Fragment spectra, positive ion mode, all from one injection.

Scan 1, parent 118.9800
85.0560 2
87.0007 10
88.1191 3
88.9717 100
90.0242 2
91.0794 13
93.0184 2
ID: Likely inorganic or metal-containing ion. This scan alone may not settle the call. (p = 0.78). Elutes at 14.0 min.

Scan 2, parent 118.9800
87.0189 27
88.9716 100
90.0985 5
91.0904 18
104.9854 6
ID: Likely inorganic or metal-containing ion. This scan alone may not settle the call. (p = 0.78). Elutes at 13.9 min.

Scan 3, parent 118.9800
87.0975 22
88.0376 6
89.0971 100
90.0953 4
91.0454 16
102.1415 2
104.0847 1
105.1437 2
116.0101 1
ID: Likely inorganic or metal-containing ion. This scan alone may not settle the call. (p = 0.78). Elutes at 14.0 min.

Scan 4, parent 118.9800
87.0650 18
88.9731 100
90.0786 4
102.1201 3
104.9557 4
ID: Likely inorganic or metal-containing ion. This scan alone may not settle the call. (p = 0.78). Elutes at 14.0 min.

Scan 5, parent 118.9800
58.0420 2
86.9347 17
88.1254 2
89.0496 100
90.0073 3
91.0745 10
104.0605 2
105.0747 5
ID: Likely inorganic or metal-containing ion. This scan alone may not settle the call. (p = 0.78). Elutes at 14.0 min.

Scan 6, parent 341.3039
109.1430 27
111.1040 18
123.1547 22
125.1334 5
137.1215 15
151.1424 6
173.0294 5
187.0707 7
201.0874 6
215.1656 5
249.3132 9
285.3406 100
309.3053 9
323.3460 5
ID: Tentative composition C21H41O3+. This scan alone may not settle the call. Some main peaks are unassigned, so the spectrum may be mixed. Elutes at 14.0 min.

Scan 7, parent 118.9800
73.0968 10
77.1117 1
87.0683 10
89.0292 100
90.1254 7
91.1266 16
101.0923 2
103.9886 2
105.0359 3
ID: Likely inorganic or metal-containing ion. This scan alone may not settle the call. (p = 0.78). Elutes at 14.0 min.

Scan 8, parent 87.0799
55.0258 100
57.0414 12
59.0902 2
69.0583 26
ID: Tentative composition C5H11O+. This scan alone may not settle the call. Some main peaks are unassigned, so the spectrum may be mixed. Elutes at 13.8 min.

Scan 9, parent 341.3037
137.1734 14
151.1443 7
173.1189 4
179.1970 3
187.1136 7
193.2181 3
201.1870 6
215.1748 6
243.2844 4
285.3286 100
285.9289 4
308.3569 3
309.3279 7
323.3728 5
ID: Tentative composition C21H41O3+. This scan alone may not settle the call. Some main peaks are unassigned, so the spectrum may be mixed. Elutes at 13.9 min.

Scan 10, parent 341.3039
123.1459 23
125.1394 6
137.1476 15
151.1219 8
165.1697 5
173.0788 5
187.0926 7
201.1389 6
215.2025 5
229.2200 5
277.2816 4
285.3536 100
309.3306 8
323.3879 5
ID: Tentative composition C21H41O3+. This scan alone may not settle the call. Some main peaks are unassigned, so the spectrum may be mixed. Elutes at 14.0 min.

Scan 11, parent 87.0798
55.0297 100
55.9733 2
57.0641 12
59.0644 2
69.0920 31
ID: Tentative composition C5H11O+. This scan alone may not settle the call. Some main peaks are unassigned, so the spectrum may be mixed. Elutes at 13.7 min.

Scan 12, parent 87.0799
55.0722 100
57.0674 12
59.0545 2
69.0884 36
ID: The ion is C5H11O+. This scan alone may not settle the call. Some main peaks are unassigned, so the spectrum may be mixed. Elutes at 13.7 min.

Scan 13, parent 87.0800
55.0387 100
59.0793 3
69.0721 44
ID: Tentative composition C5H11O+. Some main peaks are unassigned, so the spectrum may be mixed. Elutes at 14.0 min.

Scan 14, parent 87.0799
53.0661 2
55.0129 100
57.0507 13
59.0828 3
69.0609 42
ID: Tentative composition C5H11O+. This scan alone may not settle the call. Some main peaks are unassigned, so the spectrum may be mixed. Elutes at 14.0 min.

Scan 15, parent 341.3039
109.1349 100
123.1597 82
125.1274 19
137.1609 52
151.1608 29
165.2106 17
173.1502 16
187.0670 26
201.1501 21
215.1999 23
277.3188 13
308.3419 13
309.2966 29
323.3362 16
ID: Tentative composition C21H41O3+. This scan alone may not settle the call. Some main peaks are unassigned, so the spectrum may be mixed. Elutes at 14.0 min.

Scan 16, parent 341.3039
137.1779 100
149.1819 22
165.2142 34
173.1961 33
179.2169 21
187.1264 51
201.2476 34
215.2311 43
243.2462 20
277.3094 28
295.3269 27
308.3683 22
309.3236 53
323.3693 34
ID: Tentative composition C21H41O3+. This scan alone may not settle the call. Some main peaks are unassigned, so the spectrum may be mixed. Elutes at 14.0 min.

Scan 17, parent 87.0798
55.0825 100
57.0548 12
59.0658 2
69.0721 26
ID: Tentative composition C5H11O+. Some main peaks are unassigned, so the spectrum may be mixed. Elutes at 13.7 min.

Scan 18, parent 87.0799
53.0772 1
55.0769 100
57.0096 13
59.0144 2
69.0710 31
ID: Tentative composition C5H11O+. This scan alone may not settle the call. Some main peaks are unassigned, so the spectrum may be mixed. Elutes at 13.9 min.

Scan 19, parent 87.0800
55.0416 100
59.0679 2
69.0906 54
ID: Tentative composition C5H11O+. This scan alone may not settle the call. Some main peaks are unassigned, so the spectrum may be mixed. Elutes at 14.0 min.

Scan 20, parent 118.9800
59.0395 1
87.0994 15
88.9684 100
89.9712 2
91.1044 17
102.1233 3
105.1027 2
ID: Likely inorganic or metal-containing ion. This scan alone may not settle the call. (p = 0.78). Elutes at 14.0 min.

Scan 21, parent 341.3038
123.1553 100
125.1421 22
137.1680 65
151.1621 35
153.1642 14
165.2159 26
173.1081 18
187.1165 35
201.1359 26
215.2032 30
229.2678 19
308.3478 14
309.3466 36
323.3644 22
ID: Tentative composition C21H41O3+. This scan alone may not settle the call. Some main peaks are unassigned, so the spectrum may be mixed. Elutes at 13.9 min.

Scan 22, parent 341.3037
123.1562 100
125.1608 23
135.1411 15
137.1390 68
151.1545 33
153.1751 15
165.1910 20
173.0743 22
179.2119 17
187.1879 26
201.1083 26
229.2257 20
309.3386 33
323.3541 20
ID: Tentative composition C21H41O3+. This scan alone may not settle the call. Some main peaks are unassigned, so the spectrum may be mixed. Elutes at 13.9 min.

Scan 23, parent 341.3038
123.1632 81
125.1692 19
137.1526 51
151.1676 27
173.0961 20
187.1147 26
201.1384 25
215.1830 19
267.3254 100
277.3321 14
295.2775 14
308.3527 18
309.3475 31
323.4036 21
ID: Tentative composition C21H41O3+. This scan alone may not settle the call. Some main peaks are unassigned, so the spectrum may be mixed. Elutes at 14.0 min.

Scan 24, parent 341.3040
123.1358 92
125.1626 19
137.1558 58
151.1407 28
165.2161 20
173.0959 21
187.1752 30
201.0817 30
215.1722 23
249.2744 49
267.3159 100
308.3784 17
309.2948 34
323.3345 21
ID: Tentative composition C21H41O3+. This scan alone may not settle the call. Some main peaks are unassigned, so the spectrum may be mixed. Elutes at 14.1 min.

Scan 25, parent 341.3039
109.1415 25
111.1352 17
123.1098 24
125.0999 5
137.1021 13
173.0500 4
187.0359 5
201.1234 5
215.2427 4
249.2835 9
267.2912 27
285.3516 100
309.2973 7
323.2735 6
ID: Tentative composition C21H41O3+. This scan alone may not settle the call. Some main peaks are unassigned, so the spectrum may be mixed. Elutes at 13.9 min.

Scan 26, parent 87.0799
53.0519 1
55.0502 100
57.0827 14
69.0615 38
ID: Tentative composition C5H11O+. This scan alone may not settle the call. Some main peaks are unassigned, so the spectrum may be mixed. Elutes at 13.9 min.

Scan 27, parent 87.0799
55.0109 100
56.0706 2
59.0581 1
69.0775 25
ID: Tentative composition C5H11O+. This scan alone may not settle the call. Some main peaks are unassigned, so the spectrum may be mixed. Elutes at 13.6 min.

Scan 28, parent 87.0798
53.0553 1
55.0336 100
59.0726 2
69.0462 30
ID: Tentative composition C5H11O+. This scan alone may not settle the call. Some main peaks are unassigned, so the spectrum may be mixed. Elutes at 13.7 min.

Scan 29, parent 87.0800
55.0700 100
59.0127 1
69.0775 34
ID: Tentative composition C5H11O+. Some main peaks are unassigned, so the spectrum may be mixed. Elutes at 13.9 min.

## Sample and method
Species: Homo sapiens
Instrument: LTQ Orbitrap Velos (Thermo Scientific)
Material: maternal plasma
Project: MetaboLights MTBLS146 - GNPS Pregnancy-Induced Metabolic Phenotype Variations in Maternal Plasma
